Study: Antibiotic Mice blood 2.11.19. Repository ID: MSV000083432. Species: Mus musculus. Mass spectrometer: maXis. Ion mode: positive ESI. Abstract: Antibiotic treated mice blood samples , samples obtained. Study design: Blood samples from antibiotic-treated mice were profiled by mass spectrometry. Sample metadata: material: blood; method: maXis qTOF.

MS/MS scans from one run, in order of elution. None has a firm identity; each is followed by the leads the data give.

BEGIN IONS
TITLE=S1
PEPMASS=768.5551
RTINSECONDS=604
81.0727 4
107.0856 5 C8H11+
121.1017 4 C9H13+
144.0833 4
146.9830 4
147.1133 6
165.1556 4
177.1660 4
184.0718 100
185.0729 12
203.1697 6
213.0069 5
267.2696 6 C18H35O+
283.2069 4 C20H27O+
326.0782 4
337.2794 4
339.3007 8
467.3764 4
627.5258 10
628.5383 6 C37H75NO4P+
648.4806 5
END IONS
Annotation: Likely the lipid PE 38:4 (C43H78NO8P, [M+H]+). Estimated probability 0.90.

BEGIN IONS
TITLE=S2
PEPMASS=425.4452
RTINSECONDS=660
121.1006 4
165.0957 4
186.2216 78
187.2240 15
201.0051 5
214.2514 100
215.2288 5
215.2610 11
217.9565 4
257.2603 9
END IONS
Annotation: Ranked ion formulas (unconfirmed): C27H57N2O+, score 0.43.

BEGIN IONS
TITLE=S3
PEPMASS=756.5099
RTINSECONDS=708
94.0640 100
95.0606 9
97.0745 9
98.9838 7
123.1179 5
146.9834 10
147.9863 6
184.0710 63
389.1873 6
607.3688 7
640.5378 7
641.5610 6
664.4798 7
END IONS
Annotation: Fragments with one fitting formula: 123.1179 C9H15+, 95.0606 C5H7N2+.

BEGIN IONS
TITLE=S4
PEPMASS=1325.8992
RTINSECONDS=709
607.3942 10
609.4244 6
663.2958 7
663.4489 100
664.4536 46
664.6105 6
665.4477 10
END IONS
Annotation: Ion formula probably C84H127O8P2+. This ion alone may not settle the call. Some main peaks are unassigned, so the spectrum may be mixed.

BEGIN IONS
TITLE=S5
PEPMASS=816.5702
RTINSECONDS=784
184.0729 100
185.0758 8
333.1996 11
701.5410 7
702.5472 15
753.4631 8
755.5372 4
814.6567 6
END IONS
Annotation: A weak lead: PC 36:3;O2, C44H82NO10P, [M+H]+. Estimated probability 0.59.
